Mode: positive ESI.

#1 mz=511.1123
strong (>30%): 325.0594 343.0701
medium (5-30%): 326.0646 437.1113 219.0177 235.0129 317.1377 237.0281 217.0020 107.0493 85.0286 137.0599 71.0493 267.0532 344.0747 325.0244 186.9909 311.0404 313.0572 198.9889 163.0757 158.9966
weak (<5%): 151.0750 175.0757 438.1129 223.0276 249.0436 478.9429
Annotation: Neutral losses: C2H2O3 to 437.1113. Low-mass fragments fit 85.0286 C4H5O2+. Candidate ion formulas, none certain: C20H23N4O10S+ (100% of fragment height). RT 2.3 min.

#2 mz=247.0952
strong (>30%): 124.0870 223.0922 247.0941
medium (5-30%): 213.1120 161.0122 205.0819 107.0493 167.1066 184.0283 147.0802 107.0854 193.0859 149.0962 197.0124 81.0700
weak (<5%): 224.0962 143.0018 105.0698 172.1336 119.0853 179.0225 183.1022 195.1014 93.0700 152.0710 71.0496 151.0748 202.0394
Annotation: Low-mass fragments fit 107.0854 C8H11+, 81.0700 C6H9+. RT 2.3 min.

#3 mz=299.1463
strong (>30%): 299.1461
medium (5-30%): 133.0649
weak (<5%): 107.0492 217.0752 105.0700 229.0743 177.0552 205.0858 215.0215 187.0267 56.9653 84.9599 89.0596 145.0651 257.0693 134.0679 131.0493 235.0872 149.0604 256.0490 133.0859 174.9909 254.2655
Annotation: Low-mass fragments fit 105.0700 C8H9+, 89.0596 C4H9O2+. RT 2.3 min.

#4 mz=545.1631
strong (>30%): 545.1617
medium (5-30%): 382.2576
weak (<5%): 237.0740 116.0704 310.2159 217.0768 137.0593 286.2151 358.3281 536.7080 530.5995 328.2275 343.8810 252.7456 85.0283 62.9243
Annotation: Low-mass fragments fit 116.0704 C5H10NO2+, 85.0283 C4H5O2+. RT 2.3 min.

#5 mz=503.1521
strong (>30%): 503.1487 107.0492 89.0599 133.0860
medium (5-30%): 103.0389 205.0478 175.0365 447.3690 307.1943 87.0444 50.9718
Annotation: Candidate ion formulas, none certain: C23H28NaO11+ (83% of fragment height). Top candidate: [M+Na]+ of C23H28O11. Under C23H28NaO11+: main product ions: 205.0478 C9H10NaO4+, 175.0365 C8H8NaO3+, 133.0860 C6H13O3+, 107.0492 C7H7O+, 103.0389 C4H7O3+, 89.0599 C4H9O2+, 87.0444 C4H7O2+. RT 2.3 min.

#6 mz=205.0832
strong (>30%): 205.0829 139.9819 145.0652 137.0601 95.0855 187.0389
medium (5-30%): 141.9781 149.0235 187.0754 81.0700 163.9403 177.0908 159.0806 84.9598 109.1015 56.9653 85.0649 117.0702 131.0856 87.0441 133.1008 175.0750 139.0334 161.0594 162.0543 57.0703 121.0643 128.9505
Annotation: C10H14NaO3+; most likely C10H14O3 as [M+Na]+. No structure assigned. RT 2.3 min.

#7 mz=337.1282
strong (>30%): 232.0707 [C11H13NaO4+•] 337.1292 [precursor]
medium (5-30%): 305.0980 [C14H18NaO6+] 233.0740
weak (<5%): 227.1070 139.1114 97.0285 217.0490 137.0601 157.1224 324.9252 202.0671 259.1011 193.1248 107.0499 81.0699 125.0599
Annotation: C15H22NaO7+; most likely C15H22O7 as [M+Na]+. No structure assigned. RT 2.3 min.
Possible structures for C15H22O7 [M+Na]+ (probability): COc1cc(C=CCO)cc(OC)c1OC(CO)C(O)CO (in silico): 0.18 | something else: 0.82

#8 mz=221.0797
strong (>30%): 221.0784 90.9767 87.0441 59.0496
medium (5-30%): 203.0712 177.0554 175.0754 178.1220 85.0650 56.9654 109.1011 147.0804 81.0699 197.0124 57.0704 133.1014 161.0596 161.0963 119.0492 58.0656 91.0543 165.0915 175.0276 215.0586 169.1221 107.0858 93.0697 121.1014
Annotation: Neutral losses: CH2O2 to 175.0754, C2H4O2 to 161.0596, C2H2O3 to 147.0804. Low-mass fragments fit 133.1014 C10H13+, 121.1014 C9H13+, 109.1011 C8H13+, 107.0858 C8H11+, 93.0697 C7H9+, 91.0543 C7H7+, 87.0441 C4H7O2+, 85.0650 C5H9O+, 81.0699 C6H9+, 59.0496 C3H7O+, 58.0656 C3H8N+, 57.0704 C4H9+. RT 2.4 min.

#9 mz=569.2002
strong (>30%): 219.0630 [C10H12NaO4+] 207.1017 [C12H15O3+] 85.0285 [C4H5O2+] 165.0909 [C10H13O2+] 569.2018 [precursor] 161.0963 [C11H13O+] 177.0549 [C10H9O3+]
medium (5-30%): 205.0467 [C9H10NaO4+] 71.0495 [C4H7O+] 129.0547 [C6H9O3+] 225.1124 [C12H17O4+] 137.0959 [C9H13O+] 111.0441 [C6H7O2+] 107.0492 [C7H7O+] 83.0494 [C5H7O+] 189.0913 [C12H13O2+] 220.0656 99.0440 [C5H7O2+] 147.0646 [C6H11O4+] 208.1053
weak (<5%): 243.1231 [C12H19O5+] 137.0595 [C8H9O2+] 166.0948 130.0591 97.0285 243.2746 54.0428 175.0365
Annotation: Best ion formula, uncertain: C28H34NaO11+. A better scan would help confirm this. RT 2.4 min.

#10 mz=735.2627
strong (>30%): 175.0366 [C8H8NaO3+]
medium (5-30%): 385.1277 735.2613 [precursor] 399.1424 219.0624 [C10H12NaO4+] 176.0402 189.0520 [C9H10NaO3+]
weak (<5%): 107.0490 400.1465 386.1251 154.0839 135.0820 69.9229 385.1698 231.9856 65.9917
Annotation: Best ion formula, uncertain: C37H44NaO14+. RT 2.4 min.
Possible structures for C37H44O14 [M+Na]+ (probability): COc1cc(C(O)C(CO)Oc2ccc(C(O)C(CO)Oc3ccc(C(O)C(CO)c4ccc(O)c(OC)c4)cc3OC)cc2OC)ccc1O: 0.13 | something else: 0.87

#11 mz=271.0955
strong (>30%): 271.0959 [precursor] 211.0756 [C14H11O2+] 183.0805 [C13H11O+] 165.0701 [C13H9+]
medium (5-30%): 193.0644 [C14H9O+] 221.0600 [C15H9O2+] 91.0542 [C7H7+] 119.0491 [C8H7O+] 153.0699 [C12H9+] 181.0654 [C13H9O+] 239.0697 [C15H11O3+] 212.0809 155.0853 [C12H11+] 184.0832 121.0649 [C8H9O+] 107.0489 [C7H7O+] 225.0914 [C15H13O2+] 122.0964 137.0595 [C8H9O2+] 84.9597 149.0600 [C9H9O2+]
weak (<5%): 166.0736 141.0695 [C11H9+] 228.0785 55.0185 [C3H3O+] 248.9007 95.0491 [C6H7O+] 207.1379
Annotation: Tentatively COc1cc(C=Cc2ccc(O)c(C=O)c2)ccc1O or a related isomer (C16H14O4, [M+H]+). RT 2.4 min.
Possible structures for C16H14O4 [M+H]+ (probability): COc1cc(C=Cc2ccc(O)c(C=O)c2)ccc1O: 0.12 | COc1cc(C=Cc2ccc(O)cc2)cc(C=O)c1O (in silico): 0.05 | something else: 0.83

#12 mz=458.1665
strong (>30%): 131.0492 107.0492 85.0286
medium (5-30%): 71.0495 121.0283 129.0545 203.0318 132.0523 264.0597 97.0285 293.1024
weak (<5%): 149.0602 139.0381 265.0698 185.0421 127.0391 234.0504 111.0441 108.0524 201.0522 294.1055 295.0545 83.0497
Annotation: Low-mass fragments fit 85.0286 C4H5O2+, 71.0495 C4H7O+. RT 2.4 min.

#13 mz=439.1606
strong (>30%): 131.0492 [C9H7O+] 85.0286 [C4H5O2+] 71.0495 [C4H7O+]
medium (5-30%): 129.0547 [C6H9O3+] 293.1017 [C15H17O6+] 132.0525 57.0340 [C3H5O+] 107.0493 [C7H7O+]
weak (<5%): 83.0494 [C5H7O+] 75.0443 [C3H7O2+] 86.0318 72.0528 127.0392 149.0601 69.0338 111.0442 147.0650 103.0540 137.0599 294.1043 97.0286 130.0579 87.0443 99.0443 249.1122
Annotation: Tentatively CC1OC(OCC2OC(OC(=O)C=Cc3ccccc3)C(O)C(O)C2O)C(O)C(O)C1O or a related isomer (C21H28O11, [M+H-H2O]+). RT 2.4 min.
Possible structures for C21H28O11 [M+H-H2O]+ (probability): CC1OC(OCC2OC(OC(=O)C=Cc3ccccc3)C(O)C(O)C2O)C(O)C(O)C1O: 0.34 | something else: 0.66

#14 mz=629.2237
strong (>30%): 205.0472 [C9H10NaO4+] 137.0598 [C8H9O2+]
medium (5-30%): 629.2208 [precursor] 206.0508 219.0633 [C10H12NaO4+]
weak (<5%): 271.0982 269.0695 82.9382
Annotation: C30H38NaO13+; most likely C30H38O13 as [M+Na]+. No structure assigned. RT 2.4 min.

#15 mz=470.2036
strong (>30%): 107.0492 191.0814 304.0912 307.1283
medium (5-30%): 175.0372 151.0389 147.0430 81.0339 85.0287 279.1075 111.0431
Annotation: Low-mass fragments fit 85.0287 C4H5O2+, 81.0339 C5H5O+. RT 2.4 min.

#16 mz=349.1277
strong (>30%): 151.0391 [C8H7O3+] 207.0655 [C11H11O4+]
medium (5-30%): 149.0599 [C9H9O2+] 349.1251 [precursor] 153.0547 [C8H9O3+] 137.0598 [C8H9O2+] 208.0685 179.0705 [C10H11O3+] 165.0551 [C9H9O3+] 167.0706 [C9H11O3+] 303.1253 163.0749 [C10H11O2+] 331.1172 [C18H19O6+] 299.0886 287.1266 [C17H19O4+] 131.0495 [C9H7O+] 275.0780
weak (<5%): 201.0369 283.0961 [C17H15O4+] 177.0549 [C10H9O3+] 71.0495 [C4H7O+] 107.0494 [C7H7O+] 178.0627 109.1011 [C8H13+] 196.0724 93.0700 [C7H9+] 229.0086 95.0490 [C6H7O+]
Annotation: C18H21O7+; most likely C18H20O7 as [M+H]+. No structure assigned. RT 2.5 min.

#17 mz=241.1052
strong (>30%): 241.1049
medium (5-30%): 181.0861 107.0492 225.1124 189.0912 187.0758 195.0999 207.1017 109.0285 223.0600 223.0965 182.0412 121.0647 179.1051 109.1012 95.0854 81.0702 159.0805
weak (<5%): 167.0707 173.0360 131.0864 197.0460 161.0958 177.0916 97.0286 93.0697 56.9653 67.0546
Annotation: Neutral losses: CH2O2 to 195.0999. Low-mass fragments fit 131.0864 C10H11+, 109.1012 C8H13+, 95.0854 C7H11+, 93.0697 C7H9+, 81.0702 C6H9+, 67.0546 C5H7+. RT 2.5 min.

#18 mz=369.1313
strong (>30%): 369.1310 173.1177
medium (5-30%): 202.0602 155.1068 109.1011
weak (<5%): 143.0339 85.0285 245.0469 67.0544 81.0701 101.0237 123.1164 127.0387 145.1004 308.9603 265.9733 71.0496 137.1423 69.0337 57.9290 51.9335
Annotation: Low-mass fragments fit 173.1177 C9H17O3+, 145.1004 C11H13+, 123.1164 C9H15+, 109.1011 C8H13+, 101.0237 C4H5O3+, 85.0285 C4H5O2+, 81.0701 C6H9+, 71.0496 C4H7O+, 69.0337 C4H5O+, 67.0544 C5H7+. Candidate ion formulas, none certain: C14H26O9P+ (80% of fragment height). RT 2.5 min.

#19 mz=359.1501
strong (>30%): 137.0598 [C8H9O2+] 175.0756 [C11H11O2+]
medium (5-30%): 187.0753 [C12H11O2+] 161.0600 [C10H9O2+] 131.0491 [C9H7O+] 138.0632 119.0496 [C8H7O+] 189.0909 [C12H13O2+] 149.0596 [C9H9O2+] 205.0862 [C12H13O3+] 192.0393 291.1017 [C19H15O3+] 162.0683 311.1261 [C19H19O4+] 217.0867 [C13H13O3+] 323.1272 [C20H19O4+] 329.1019 [C18H17O6+] 163.0752 [C10H11O2+] 269.1367 153.0548 [C8H9O3+] 151.0753 [C9H11O2+] 147.0442 [C9H7O2+] 270.0874 105.0698 [C8H9+] 133.0648 [C9H9O+]
weak (<5%): 193.0859 [C11H13O3+] 188.0789 279.1003 [C18H15O3+]
Annotation: [M+H-H2O]+ of C20H24O7; best candidate, uncertain: COc1cc(C(O)C(CO)Oc2ccc(C=CCO)cc2OC)ccc1O. RT 2.5 min.
Possible structures for C20H24O7 [M+H-H2O]+ (probability): COc1cc(C(O)C(CO)Oc2ccc(C=CCO)cc2OC)ccc1O: 0.56 | something else: 0.44

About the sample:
MS platform: Q Exactive
Run type: medium control
Material: bedding
Title: ONR RatStudy
MassIVE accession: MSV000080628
